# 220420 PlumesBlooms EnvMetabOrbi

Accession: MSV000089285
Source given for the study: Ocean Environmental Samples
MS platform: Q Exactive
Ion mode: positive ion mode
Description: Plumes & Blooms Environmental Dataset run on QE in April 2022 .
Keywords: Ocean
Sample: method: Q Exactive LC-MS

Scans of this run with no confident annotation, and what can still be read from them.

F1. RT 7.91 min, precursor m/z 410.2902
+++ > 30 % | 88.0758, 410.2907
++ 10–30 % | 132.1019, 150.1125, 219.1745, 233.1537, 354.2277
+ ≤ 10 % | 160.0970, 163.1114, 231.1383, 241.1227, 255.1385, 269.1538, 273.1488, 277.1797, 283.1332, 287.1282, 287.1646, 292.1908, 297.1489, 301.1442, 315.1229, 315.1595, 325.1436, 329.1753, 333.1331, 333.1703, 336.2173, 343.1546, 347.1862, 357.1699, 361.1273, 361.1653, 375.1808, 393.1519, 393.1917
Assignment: C23H40NO5+; most likely C23H39NO5 as [M+H]+. No structure assigned. (p = 0.74).
Peak formulas, by exact mass: m/z 410.2907 C23H40NO5+ precursor; m/z 354.2277 C19H32NO5+ loss of C4H8; m/z 336.2173 C19H30NO4+ loss of C4H10O; m/z 277.1797 C17H25O3+; m/z 233.1537 C15H21O2+; m/z 219.1745 C15H23O+; m/z 163.1114 C11H15O+; m/z 160.0970 C7H14NO3+; m/z 150.1125 C6H16NO3+; m/z 132.1019 C6H14NO2+; m/z 88.0758 C4H10NO+

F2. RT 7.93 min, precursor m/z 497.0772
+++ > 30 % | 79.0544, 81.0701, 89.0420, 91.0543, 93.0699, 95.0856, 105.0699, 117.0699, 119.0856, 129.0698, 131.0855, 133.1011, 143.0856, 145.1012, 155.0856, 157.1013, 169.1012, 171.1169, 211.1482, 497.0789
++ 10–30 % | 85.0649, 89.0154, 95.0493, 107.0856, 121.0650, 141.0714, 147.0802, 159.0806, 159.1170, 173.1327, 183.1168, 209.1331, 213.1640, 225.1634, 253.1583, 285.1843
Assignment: By mass alone: 173.1327 C13H17+, 171.1169 C13H15+, 169.1012 C13H13+, 159.1170 C12H15+, 157.1013 C12H13+, 155.0856 C12H11+, 147.0802 C10H11O+, 145.1012 C11H13+, 143.0856 C11H11+, 133.1011 C10H13+, 131.0855 C10H11+, 129.0698 C10H9+, 121.0650 C8H9O+, 119.0856 C9H11+, 117.0699 C9H9+, 107.0856 C8H11+, 105.0699 C8H9+, 95.0856 C7H11+, 95.0493 C6H7O+, 93.0699 C7H9+, 91.0543 C7H7+, 85.0649 C5H9O+, 81.0701 C6H9+, 79.0544 C6H7+. Possible markers: 91.0543 (benzyl or tropylium).

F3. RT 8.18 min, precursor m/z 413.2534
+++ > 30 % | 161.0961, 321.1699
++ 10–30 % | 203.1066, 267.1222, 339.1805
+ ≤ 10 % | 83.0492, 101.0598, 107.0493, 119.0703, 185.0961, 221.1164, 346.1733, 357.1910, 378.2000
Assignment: C22H37O7+; most likely C22H36O7 as [M+H]+. No structure assigned. (p = 0.82).
Peak formulas, by exact mass: m/z 357.1910 C18H29O7+ loss of C4H8; m/z 339.1805 C18H27O6+ loss of C4H10O; m/z 267.1222 C14H19O5+; m/z 203.1066 C13H15O2+; m/z 185.0961 C13H13O+; m/z 161.0961 C11H13O+; m/z 107.0493 C7H7O+; m/z 101.0598 C5H9O2+; m/z 83.0492 C5H7O+

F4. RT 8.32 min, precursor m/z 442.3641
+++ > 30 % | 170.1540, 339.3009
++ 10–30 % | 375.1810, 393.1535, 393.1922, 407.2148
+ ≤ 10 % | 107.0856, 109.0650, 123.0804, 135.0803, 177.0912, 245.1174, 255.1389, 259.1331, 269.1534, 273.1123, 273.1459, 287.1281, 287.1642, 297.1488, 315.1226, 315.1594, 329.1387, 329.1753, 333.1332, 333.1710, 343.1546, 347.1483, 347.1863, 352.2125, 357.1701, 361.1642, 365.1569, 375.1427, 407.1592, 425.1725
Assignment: By mass alone: 170.1540 C10H20NO+, 135.0803 C9H11O+, 123.0804 C8H11O+, 109.0650 C7H9O+, 107.0856 C8H11+. Formula candidates: C24H48N3O4+, score 0.16.

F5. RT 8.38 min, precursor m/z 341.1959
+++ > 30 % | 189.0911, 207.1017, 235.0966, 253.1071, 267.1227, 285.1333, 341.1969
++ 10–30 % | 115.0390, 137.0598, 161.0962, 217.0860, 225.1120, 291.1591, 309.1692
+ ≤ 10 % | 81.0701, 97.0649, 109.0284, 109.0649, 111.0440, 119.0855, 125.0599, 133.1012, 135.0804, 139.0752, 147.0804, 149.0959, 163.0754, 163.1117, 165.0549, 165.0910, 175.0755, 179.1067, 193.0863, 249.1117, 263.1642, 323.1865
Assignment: C18H29O6+; most likely C18H28O6 as [M+H]+. No structure assigned. (p = 0.75).
Peak formulas, by exact mass: m/z 341.1969 C18H29O6+ precursor; m/z 309.1692 C17H25O5+ loss of CH4O; m/z 291.1591 C17H23O4+ loss of CH6O2; m/z 285.1333 C14H21O6+ loss of C4H8; m/z 267.1227 C14H19O5+ loss of C4H10O; m/z 263.1642 C16H23O3+ loss of C2H6O3; m/z 253.1071 C13H17O5+ loss of C5H12O; m/z 225.1120 C12H17O4+; m/z 207.1017 C12H15O3+; m/z 179.1067 C11H15O2+; m/z 175.0755 C11H11O2+; m/z 165.0910 C10H13O2+; m/z 163.0754 C10H11O2+; m/z 161.0962 C11H13O+; m/z 147.0804 C10H11O+; m/z 137.0598 C8H9O2+; m/z 133.1012 C10H13+; m/z 125.0599 C7H9O2+; m/z 115.0390 C5H7O3+; m/z 111.0440 C6H7O2+; m/z 109.0649 C7H9O+; m/z 97.0649 C6H9O+

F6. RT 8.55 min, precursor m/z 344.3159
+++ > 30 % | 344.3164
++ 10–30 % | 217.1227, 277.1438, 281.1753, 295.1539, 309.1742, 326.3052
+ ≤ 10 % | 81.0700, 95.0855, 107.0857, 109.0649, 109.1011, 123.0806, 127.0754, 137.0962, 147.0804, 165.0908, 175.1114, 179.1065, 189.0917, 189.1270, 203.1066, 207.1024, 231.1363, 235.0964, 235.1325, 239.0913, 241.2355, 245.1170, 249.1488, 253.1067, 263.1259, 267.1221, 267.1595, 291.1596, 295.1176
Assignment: Composition C20H42NO3+; not identified further.

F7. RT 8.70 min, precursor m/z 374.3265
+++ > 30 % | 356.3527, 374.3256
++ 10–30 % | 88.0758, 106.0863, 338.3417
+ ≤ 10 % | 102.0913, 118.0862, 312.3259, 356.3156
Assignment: Ion formula probably C21H44NO4+. This spectrum alone may not be enough to confirm it.

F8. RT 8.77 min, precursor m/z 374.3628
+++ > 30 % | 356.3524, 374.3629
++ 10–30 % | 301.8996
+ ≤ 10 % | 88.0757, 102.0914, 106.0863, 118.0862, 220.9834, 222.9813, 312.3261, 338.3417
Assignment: Tentatively 1-[bis(2-hydroxyethyl)amino]octadecan-2-ol, CCCCCCCCCCCCCCCCC(O)CN(CCO)CCO or a related isomer (C22H47NO3, [M+H]+). (p = 0.61).
Peak formulas, by exact mass: m/z 374.3629 C22H48NO3+ precursor; m/z 356.3524 C22H46NO2+ loss of H2O; m/z 338.3417 C22H44NO+ loss of 2 H2O; m/z 312.3261 C20H42NO+ loss of C2H6O2; m/z 118.0862 C5H12NO2+; m/z 106.0863 C4H12NO2+; m/z 88.0757 C4H10NO+
Structure candidates for C22H47NO3 [M+H]+, most likely first: 1-[bis(2-hydroxyethyl)amino]octadecan-2-ol, CCCCCCCCCCCCCCCCC(O)CN(CCO)CCO 0.61; something else 0.39

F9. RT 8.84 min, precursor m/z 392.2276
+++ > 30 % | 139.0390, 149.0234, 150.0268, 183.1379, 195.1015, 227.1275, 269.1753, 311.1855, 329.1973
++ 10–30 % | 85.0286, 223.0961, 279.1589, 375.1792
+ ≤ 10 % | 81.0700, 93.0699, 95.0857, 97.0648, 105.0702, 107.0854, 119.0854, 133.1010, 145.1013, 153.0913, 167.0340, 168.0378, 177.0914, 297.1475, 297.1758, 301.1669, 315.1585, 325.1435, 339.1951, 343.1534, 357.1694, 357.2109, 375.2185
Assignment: Ion formula probably C18H34NO8+. (p = 0.54).
Peak formulas, by exact mass: m/z 311.1855 C17H27O5+ loss of CH7NO3; m/z 279.1589 C16H23O4+; m/z 269.1753 C15H25O4+; m/z 227.1275 C12H19O4+; m/z 195.1015 C11H15O3+; m/z 183.1379 C11H19O2+; m/z 177.0914 C11H13O2+; m/z 167.0340 C8H7O4+; m/z 153.0913 C9H13O2+; m/z 149.0234 C8H5O3+; m/z 145.1013 C11H13+; m/z 139.0390 C7H7O3+; m/z 133.1010 C10H13+; m/z 119.0854 C9H11+; m/z 107.0854 C8H11+; m/z 105.0702 C8H9+; m/z 97.0648 C6H9O+; m/z 95.0857 C7H11+; m/z 93.0699 C7H9+; m/z 85.0286 C4H5O2+; m/z 81.0700 C6H9+

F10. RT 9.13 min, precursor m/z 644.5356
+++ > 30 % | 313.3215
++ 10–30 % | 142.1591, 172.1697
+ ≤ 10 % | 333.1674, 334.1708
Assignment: By mass alone: 172.1697 C10H22NO+, 142.1591 C9H20N+.

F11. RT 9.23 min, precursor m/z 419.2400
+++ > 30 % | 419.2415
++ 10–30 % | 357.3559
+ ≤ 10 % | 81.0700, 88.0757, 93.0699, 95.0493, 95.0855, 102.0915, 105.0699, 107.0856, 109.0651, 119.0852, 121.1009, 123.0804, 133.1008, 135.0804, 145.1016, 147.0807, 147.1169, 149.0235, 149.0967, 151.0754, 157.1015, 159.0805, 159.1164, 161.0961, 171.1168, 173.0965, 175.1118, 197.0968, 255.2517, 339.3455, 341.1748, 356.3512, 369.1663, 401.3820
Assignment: Composition C22H36NaO6+; not identified further. This ion alone may not settle the call.

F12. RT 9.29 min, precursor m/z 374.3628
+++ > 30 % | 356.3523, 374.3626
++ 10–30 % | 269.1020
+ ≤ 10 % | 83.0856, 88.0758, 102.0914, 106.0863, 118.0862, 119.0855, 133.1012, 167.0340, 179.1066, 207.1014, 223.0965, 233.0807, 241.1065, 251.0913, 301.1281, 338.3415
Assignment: Ion formula probably C22H48NO3+. (p = 0.65).
Peak formulas, by exact mass: m/z 374.3626 C22H48NO3+ precursor; m/z 356.3523 C22H46NO2+ loss of H2O; m/z 338.3415 C22H44NO+ loss of 2 H2O; m/z 119.0855 C9H11+; m/z 118.0862 C5H12NO2+; m/z 106.0863 C4H12NO2+; m/z 88.0758 C4H10NO+

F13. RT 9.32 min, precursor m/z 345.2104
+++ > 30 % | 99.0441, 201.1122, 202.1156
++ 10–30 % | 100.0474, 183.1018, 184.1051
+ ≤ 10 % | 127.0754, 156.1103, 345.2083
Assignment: Composition C17H30NO6+; not identified further. What was isolated is the M+1 isotope of that ion.

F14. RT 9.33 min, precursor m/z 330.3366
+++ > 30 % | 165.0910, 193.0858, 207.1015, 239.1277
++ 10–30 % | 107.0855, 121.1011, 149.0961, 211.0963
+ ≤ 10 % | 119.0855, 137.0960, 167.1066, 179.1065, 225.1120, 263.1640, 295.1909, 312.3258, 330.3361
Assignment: Ion formula probably C20H44NO2+. Some main peaks are unassigned, so the spectrum may be mixed.

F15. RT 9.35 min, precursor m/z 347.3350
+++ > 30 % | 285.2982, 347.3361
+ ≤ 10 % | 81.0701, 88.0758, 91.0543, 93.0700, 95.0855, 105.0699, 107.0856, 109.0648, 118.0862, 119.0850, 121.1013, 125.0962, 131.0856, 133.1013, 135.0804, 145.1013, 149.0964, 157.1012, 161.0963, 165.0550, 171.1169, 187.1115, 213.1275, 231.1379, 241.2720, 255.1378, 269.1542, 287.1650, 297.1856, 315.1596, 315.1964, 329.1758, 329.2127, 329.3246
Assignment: Losses from the precursor: H2O to 329.3246. By mass alone: 145.1013 C11H13+, 135.0804 C9H11O+, 133.1013 C10H13+, 131.0856 C10H11+, 125.0962 C8H13O+, 121.1013 C9H13+, 118.0862 C5H12NO2+, 109.0648 C7H9O+, 107.0856 C8H11+, 105.0699 C8H9+, 95.0855 C7H11+, 93.0700 C7H9+, 91.0543 C7H7+, 88.0758 C4H10NO+, 81.0701 C6H9+.

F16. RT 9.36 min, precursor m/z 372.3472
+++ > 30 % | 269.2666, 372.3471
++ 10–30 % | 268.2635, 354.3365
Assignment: Composition C22H46NO3+; not identified further. Some main peaks are unassigned, so the spectrum may be mixed.
